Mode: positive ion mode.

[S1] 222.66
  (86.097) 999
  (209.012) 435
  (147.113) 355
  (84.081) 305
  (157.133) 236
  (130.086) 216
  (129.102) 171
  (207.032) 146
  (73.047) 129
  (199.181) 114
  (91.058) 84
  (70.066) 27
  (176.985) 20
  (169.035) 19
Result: Formula: undetermined. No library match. RT = 1.6 min

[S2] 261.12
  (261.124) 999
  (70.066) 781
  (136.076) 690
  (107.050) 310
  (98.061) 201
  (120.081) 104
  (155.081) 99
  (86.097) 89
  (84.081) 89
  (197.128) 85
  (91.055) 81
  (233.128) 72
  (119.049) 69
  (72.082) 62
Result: Formula: undetermined. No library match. RT = 1.5 min

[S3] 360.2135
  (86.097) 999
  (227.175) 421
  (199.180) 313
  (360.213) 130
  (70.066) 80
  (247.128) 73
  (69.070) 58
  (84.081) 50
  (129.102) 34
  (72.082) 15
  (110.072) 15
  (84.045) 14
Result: Formula: undetermined. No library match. RT = 1.6 min

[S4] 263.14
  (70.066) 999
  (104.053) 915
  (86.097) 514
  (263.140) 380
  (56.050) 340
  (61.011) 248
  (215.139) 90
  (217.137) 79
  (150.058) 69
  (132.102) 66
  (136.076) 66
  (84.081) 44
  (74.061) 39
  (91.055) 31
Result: Formula: undetermined. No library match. RT = 1.5 min

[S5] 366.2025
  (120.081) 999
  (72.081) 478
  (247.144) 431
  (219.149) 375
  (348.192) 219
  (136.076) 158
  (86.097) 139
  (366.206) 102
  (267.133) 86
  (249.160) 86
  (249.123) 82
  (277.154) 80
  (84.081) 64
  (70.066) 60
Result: Formula: undetermined. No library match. RT = 1.6 min

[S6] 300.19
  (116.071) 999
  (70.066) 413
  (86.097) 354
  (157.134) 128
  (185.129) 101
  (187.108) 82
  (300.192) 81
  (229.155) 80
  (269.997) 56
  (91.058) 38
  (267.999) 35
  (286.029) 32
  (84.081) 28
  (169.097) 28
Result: Formula: undetermined. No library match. RT = 1.5 min

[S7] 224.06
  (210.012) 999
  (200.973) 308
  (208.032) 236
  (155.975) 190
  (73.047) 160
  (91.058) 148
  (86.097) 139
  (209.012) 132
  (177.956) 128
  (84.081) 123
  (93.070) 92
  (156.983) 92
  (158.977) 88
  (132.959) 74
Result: Formula: undetermined. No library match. RT = 1.6 min

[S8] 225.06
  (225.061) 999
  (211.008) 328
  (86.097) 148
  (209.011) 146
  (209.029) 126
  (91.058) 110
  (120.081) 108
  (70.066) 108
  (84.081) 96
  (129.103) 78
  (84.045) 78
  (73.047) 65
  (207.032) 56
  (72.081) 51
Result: Formula: undetermined. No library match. RT = 1.6 min

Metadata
Sample origin: Arthrinium phaeospermum
MS platform: Q Exactive Plus
Preparation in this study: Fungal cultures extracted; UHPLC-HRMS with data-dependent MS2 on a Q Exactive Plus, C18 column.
Method: UHPLC-HRMS ddMS2 C18 Q Exactive Plus
Dataset: environmental fungi dataset 01
